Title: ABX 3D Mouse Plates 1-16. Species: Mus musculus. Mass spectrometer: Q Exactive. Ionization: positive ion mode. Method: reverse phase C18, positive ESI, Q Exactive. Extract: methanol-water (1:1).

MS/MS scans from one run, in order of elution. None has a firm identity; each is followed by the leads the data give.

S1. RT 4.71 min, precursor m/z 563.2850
'69.9724','0.044';
'70.0655','0.362' C4H8N+;
'72.0811','0.378' C4H10N+;
'74.0606','0.053' C3H8NO+;
'78.8838','0.054';
'84.0444','0.087' C4H6NO+;
'84.0809','0.276' C5H10N+;
'86.0965','1.000' C5H12N+;
'88.0391','0.046' C3H6NO2+;
'110.0716','0.257' C5H8N3+;
'120.0809','0.279' C8H10N+;
'128.0433','0.047';
'129.1022','0.285' C6H13N2O+;
'136.0758','0.057' C8H10NO+;
'159.0924','0.054' C10H11N2+;
'383.1290','0.052';
'491.3195','0.061';
'519.2575','0.109' C27H36N4NaO5+ loss of C2H4O;
'552.1776','0.063'
Interpretation: Ion formula probably C29H40N4NaO6+. This ion alone may not settle the call.

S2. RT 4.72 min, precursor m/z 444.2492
'70.0656','0.044' C4H8N+;
'86.0966','0.061' C5H12N+;
'94.0653','0.072' C6H8N+;
'120.0810','0.056' C8H10N+;
'122.0602','0.309' C7H8NO+;
'138.0915','1.000' C8H12NO+;
'140.1071','0.090' C8H14NO+;
'207.1494','0.156' C12H19N2O+;
'235.1445','0.084' C13H19N2O2+;
'251.1756','0.629' C14H23N2O2+;
'279.1714','0.111' C15H23N2O3+;
'444.2486','0.225' C24H34N3O5+ (precursor)
Interpretation: Ion formula probably C24H34N3O5+. This ion alone may not settle the call.

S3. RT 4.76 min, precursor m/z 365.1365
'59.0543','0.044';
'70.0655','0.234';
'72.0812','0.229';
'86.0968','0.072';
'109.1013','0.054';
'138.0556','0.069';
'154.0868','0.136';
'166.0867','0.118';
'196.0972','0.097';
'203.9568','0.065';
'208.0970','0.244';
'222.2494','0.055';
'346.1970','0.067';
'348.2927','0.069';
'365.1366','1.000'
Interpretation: Small ions: 154.0868 C8H12NO2+, 138.0556 C7H8NO2+, 109.1013 C8H13+, 86.0968 C5H12N+, 72.0812 C4H10N+, 70.0655 C4H8N+. Commonly read as 86.0968 (leucine or isoleucine immonium), 70.0655 (proline immonium), though other structures fit. No formula scored well. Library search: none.

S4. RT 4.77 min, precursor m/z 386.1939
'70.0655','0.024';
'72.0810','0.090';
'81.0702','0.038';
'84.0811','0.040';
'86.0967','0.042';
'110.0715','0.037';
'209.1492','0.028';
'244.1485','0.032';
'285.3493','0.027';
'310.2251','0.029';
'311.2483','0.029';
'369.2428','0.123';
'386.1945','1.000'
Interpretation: Ion formula C20H29NNaO5+; adduct and structure open. This ion alone may not settle the call.

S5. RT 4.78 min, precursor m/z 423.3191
'69.0704','0.018' C5H9+;
'72.0810','0.024' C4H10N+;
'73.9728','0.021';
'84.0448','0.021' C4H6NO+;
'84.0808','0.028' C5H10N+;
'86.0966','0.103' C5H12N+;
'110.0713','0.044';
'111.9365','0.021';
'120.0808','0.021' C8H10N+;
'178.9962','0.022';
'211.2173','0.019' C13H27N2+;
'248.1551','0.021';
'353.2489','0.049';
'371.2578','0.076';
'399.7717','0.023';
'423.3202','1.000' C22H44N2NaO4+ (precursor)
Interpretation: Likely formula C22H44N2O4 ([M+Na]+, ion C22H44N2NaO4+). This ion alone may not settle the call.

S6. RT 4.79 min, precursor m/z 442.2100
'60.0450','0.058' C2H6NO+;
'70.0655','0.488' C4H8N+;
'72.0811','0.311' C4H10N+;
'84.0442','0.067' C4H6NO+;
'84.0810','0.341' C5H10N+;
'86.0965','0.598' C5H12N+;
'110.0714','0.295' C5H8N3+;
'123.1649','0.064';
'129.1024','0.152' C6H13N2O+;
'149.0968','0.115' C10H13O+;
'151.0760','0.064' C9H11O2+;
'155.9996','0.065';
'189.0754','0.086' C9H12NNaO2+•;
'202.0839','0.473' C10H13NNaO2+;
'267.8350','0.065';
'313.1517','0.149' C16H22N2NaO3+;
'317.1240','0.462';
'325.1540','0.243';
'358.7487','0.076';
'442.2102','1.000' C25H29N3NaO3+ (precursor)
Interpretation: Likely formula C25H29N3O3 ([M+Na]+, ion C25H29N3NaO3+). A better scan would help confirm this.

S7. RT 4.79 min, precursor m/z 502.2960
'60.0446','0.011' C2H6NO+;
'70.0654','0.079' C4H8N+;
'72.0809','0.025' C4H10N+;
'84.0445','0.022' C4H6NO+;
'84.0808','0.020' C5H10N+;
'86.0965','0.106' C5H12N+;
'110.0713','0.044';
'120.0805','0.013' C8H10N+;
'123.8935','0.010';
'129.1024','0.020';
'136.0754','0.019' C8H10NO+;
'193.1802','0.010';
'195.8212','0.012';
'274.1649','0.011';
'277.7042','0.011';
'291.6801','0.013';
'461.2083','0.012';
'502.2964','1.000' C27H45NNaO4S+ (precursor)
Interpretation: Likely formula C27H45NO4S ([M+Na]+, ion C27H45NNaO4S+). Likely class: Steroids and steroid derivatives. This ion alone may not settle the call.

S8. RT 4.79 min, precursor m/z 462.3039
'70.0655','0.124' C4H8N+;
'72.0811','0.030';
'75.0265','1.000' C3H7S+;
'83.0859','0.036';
'84.0809','0.067' C5H10N+;
'86.0967','0.223' C5H12N+;
'92.0529','0.338' C3H10NS+;
'93.0701','0.034';
'106.8443','0.031';
'110.0716','0.171';
'120.0813','0.041' C8H10N+;
'129.1024','0.035';
'131.0536','0.038';
'133.1006','0.030';
'199.1478','0.040' C15H19+;
'209.1325','0.124' C16H17+;
'227.1425','0.079' C16H19O+;
'235.1480','0.041' C18H19+;
'253.1605','0.057';
'317.2265','0.172' C24H29+;
'335.2383','0.332' C24H31O+;
'353.2483','0.059' C24H33O2+;
'378.1197','0.037';
'426.2834','0.138' C27H40NOS+ loss of 2 H2O;
'444.2933','0.178' C27H42NO2S+ loss of H2O;
'462.3043','0.260' C27H44NO3S+ (precursor)
Interpretation: [M+H-H2O]+ of C27H45NO4S; best candidate, uncertain: CSCCNC(=O)CCC(C)C1CCC2C3C(=O)CC4CC(O)CCC4(C)C3CC(O)C12C.
Chance of each structure for C27H45NO4S [M+H-H2O]+: CSCCNC(=O)CCC(C)C1CCC2C3C(=O)CC4CC(O)CCC4(C)C3CC(O)C12C 0.56; none of these 0.44

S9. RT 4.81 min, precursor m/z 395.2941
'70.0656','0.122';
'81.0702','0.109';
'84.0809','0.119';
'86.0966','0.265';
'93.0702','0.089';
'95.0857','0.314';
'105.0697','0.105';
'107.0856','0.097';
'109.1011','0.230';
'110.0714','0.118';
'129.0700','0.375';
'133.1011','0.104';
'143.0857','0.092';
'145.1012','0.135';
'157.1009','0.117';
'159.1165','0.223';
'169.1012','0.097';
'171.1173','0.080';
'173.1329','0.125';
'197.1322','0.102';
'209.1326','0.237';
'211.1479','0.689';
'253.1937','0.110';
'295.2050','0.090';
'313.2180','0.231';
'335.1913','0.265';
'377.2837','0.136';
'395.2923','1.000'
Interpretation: Neutral losses: H2O to 377.2837. Small ions: 173.1329 C13H17+, 171.1173 C13H15+, 169.1012 C13H13+, 159.1165 C12H15+, 157.1009 C12H13+, 145.1012 C11H13+, 143.0857 C11H11+, 133.1011 C10H13+, 129.0700 C10H9+, 110.0714 C5H8N3+, 109.1011 C8H13+, 107.0856 C8H11+, 105.0697 C8H9+, 95.0857 C7H11+, 93.0702 C7H9+, 86.0966 C5H12N+, 84.0809 C5H10N+, 81.0702 C6H9+, 70.0656 C4H8N+. Commonly read as 110.0714 (histidine immonium), 86.0966 (leucine or isoleucine immonium), 84.0809 (lysine or pipecolate immonium), though other structures fit. No formula scored well. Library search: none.

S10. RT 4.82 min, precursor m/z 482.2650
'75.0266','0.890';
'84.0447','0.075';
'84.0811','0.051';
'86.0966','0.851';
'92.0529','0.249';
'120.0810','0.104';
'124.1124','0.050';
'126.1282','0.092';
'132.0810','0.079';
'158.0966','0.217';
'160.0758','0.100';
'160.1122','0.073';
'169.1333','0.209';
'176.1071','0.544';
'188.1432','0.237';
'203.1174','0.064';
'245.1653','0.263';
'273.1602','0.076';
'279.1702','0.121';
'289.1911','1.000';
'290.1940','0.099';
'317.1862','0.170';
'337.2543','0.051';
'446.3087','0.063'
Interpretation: Small ions: 160.1122 C11H14N+, 158.0966 C11H12N+, 132.0810 C9H10N+, 126.1282 C8H16N+, 120.0810 C8H10N+, 86.0966 C5H12N+, 84.0811 C5H10N+, 84.0447 C4H6NO+. Commonly read as 86.0966 (leucine or isoleucine immonium), though other structures fit. No formula scored well. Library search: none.

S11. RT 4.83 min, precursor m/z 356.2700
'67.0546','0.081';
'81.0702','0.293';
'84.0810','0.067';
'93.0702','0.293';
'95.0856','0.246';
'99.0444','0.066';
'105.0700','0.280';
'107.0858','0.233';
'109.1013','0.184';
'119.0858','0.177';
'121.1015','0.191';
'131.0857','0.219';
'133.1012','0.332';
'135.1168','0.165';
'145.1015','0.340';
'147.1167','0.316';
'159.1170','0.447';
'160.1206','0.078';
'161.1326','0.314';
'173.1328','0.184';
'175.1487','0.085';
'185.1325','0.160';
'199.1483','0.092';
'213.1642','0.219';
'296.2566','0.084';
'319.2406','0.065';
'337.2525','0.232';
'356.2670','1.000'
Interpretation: Small ions: 173.1328 C13H17+, 161.1326 C12H17+, 159.1170 C12H15+, 147.1167 C11H15+, 145.1015 C11H13+, 135.1168 C10H15+, 133.1012 C10H13+, 131.0857 C10H11+, 121.1015 C9H13+, 119.0858 C9H11+, 109.1013 C8H13+, 107.0858 C8H11+, 105.0700 C8H9+, 99.0444 C5H7O2+, 95.0856 C7H11+, 93.0702 C7H9+, 84.0810 C5H10N+, 81.0702 C6H9+, 67.0546 C5H7+. Ranked ion formulas (unconfirmed): C22H34N3O+, score 0.40. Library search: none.

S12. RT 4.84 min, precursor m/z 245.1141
'55.0548','0.019' C4H7+;
'56.9653','0.027';
'57.0705','0.165' C4H9+;
'59.9906','0.077' CH2NS+;
'70.0655','0.019' C4H8N+;
'81.0701','0.015' C6H9+;
'86.0966','0.021' C5H12N+;
'89.0417','0.017' C4H9S+;
'116.0528','0.323' C5H10NS+;
'128.1441','0.021' C8H18N+;
'132.9883','0.019' C3H5N2S2+;
'172.1153','0.196' C9H18NS+ loss of C2H3NS;
'181.1997','0.016';
'189.0519','0.083' C7H13N2S2+ loss of C4H8;
'199.1492','0.016';
'204.0873','0.137' C9H18NS2+ loss of C2H3N;
'214.1114','0.016';
'215.1192','0.064';
'224.1250','0.027';
'245.1144','1.000' C11H21N2S2+ (precursor)
Interpretation: Ion formula probably C11H21N2S2+.

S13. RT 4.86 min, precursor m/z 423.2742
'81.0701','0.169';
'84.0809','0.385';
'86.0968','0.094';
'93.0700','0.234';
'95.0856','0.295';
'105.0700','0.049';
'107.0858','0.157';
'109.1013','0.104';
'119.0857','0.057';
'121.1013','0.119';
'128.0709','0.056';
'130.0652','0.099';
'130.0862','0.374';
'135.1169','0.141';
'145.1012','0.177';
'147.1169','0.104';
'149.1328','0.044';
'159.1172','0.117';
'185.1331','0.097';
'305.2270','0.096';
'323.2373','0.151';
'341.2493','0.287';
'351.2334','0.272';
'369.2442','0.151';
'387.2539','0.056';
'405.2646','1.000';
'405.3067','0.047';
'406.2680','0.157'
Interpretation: Neutral losses: H2O to 405.2646, 3 H2O to 369.2442. Small ions: 159.1172 C12H15+, 147.1169 C11H15+, 145.1012 C11H13+, 135.1169 C10H15+, 130.0862 C6H12NO2+, 130.0652 C9H8N+, 128.0709 C6H10NO2+, 121.1013 C9H13+, 119.0857 C9H11+, 109.1013 C8H13+, 107.0858 C8H11+, 95.0856 C7H11+, 93.0700 C7H9+, 86.0968 C5H12N+, 84.0809 C5H10N+, 81.0701 C6H9+. Commonly read as 84.0809 (lysine or pipecolate immonium), though other structures fit. Ranked ion formulas (unconfirmed): C25H35N4O2+, score 0.10. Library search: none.

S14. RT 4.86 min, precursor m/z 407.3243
'67.0333','0.011';
'70.0654','0.019' C4H8N+;
'81.0701','0.019' C6H9+;
'84.0809','0.053' C5H10N+;
'86.0965','0.066' C5H12N+;
'93.0700','0.018' C7H9+;
'95.0856','0.026' C7H11+;
'107.0856','0.024' C8H11+;
'110.0713','0.022';
'119.0858','0.022' C9H11+;
'119.9682','0.016';
'131.0857','0.015' C10H11+;
'135.1163','0.024' C10H15+;
'145.1015','0.024' C11H13+;
'157.1007','0.026' C12H13+;
'159.1169','0.020' C12H15+;
'161.1332','0.012' C12H17+;
'183.1178','0.017' C14H15+;
'199.1119','0.015';
'213.1630','0.031' C16H21+;
'263.0803','0.019';
'335.2373','0.023';
'353.2475','0.155';
'371.2596','0.057';
'407.3251','1.000' C22H44N2NaO3+ (precursor)
Interpretation: Likely formula C22H44N2O3 ([M+Na]+, ion C22H44N2NaO3+). This ion alone may not settle the call.

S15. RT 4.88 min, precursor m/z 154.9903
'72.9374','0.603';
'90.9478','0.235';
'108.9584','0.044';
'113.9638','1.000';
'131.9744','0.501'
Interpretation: Likely inorganic or metal-containing ion.

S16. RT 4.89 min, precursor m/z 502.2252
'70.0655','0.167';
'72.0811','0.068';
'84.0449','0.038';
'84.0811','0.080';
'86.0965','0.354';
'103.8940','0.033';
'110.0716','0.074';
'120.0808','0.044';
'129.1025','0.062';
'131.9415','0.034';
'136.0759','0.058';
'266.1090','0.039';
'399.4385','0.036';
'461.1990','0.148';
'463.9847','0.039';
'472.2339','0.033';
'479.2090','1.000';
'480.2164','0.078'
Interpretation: Small ions: 136.0759 C8H10NO+, 129.1025 C6H13N2O+, 86.0965 C5H12N+, 84.0811 C5H10N+, 72.0811 C4H10N+, 70.0655 C4H8N+. Commonly read as 86.0965 (leucine or isoleucine immonium), 70.0655 (proline immonium), though other structures fit. No formula scored well. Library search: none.

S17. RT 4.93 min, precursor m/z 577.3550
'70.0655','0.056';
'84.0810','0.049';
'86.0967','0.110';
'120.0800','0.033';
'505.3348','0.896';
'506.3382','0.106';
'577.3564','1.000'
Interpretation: Small ions: 86.0967 C5H12N+, 84.0810 C5H10N+, 70.0655 C4H8N+. No formula scored well. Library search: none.

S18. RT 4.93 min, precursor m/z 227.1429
'56.9653','0.244';
'67.0545','0.113' C5H7+;
'81.0701','0.271' C6H9+;
'91.0543','0.120' C7H7+;
'93.0699','0.138' C7H9+;
'95.0855','0.210' C7H11+;
'105.0701','0.236' C8H9+;
'107.0856','0.278' C8H11+;
'119.0857','0.168' C9H11+;
'131.0856','0.119' C10H11+ loss of C6H8O;
'145.1014','0.151' C11H13+ loss of C5H6O;
'157.1013','0.248' C12H13+ loss of C4H6O;
'159.1169','0.140' C12H15+ loss of C4H4O;
'169.0699','0.166';
'170.0777','0.260';
'171.1172','0.154' C13H15+ loss of C3H4O;
'177.0853','0.101';
'183.0856','0.242';
'183.1173','0.152' C14H15+ loss of C2H4O;
'185.1328','0.161' C14H17+ loss of C2H2O;
'196.0934','0.168';
'199.1481','0.120' C15H19+ loss of CO;
'203.1010','0.130';
'206.1142','0.148';
'209.1327','0.182' C16H17+ loss of H2O;
'215.1200','0.297';
'224.1248','1.000';
'227.1439','0.471' C16H19O+ (precursor)
Interpretation: Ion formula C16H19O+; adduct and structure open. A better scan would help confirm this.

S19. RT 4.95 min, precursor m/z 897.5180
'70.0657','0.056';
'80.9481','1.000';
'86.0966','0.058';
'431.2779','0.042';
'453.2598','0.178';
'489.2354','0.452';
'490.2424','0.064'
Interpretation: Small ions: 86.0966 C5H12N+, 70.0657 C4H8N+. No formula scored well. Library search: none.
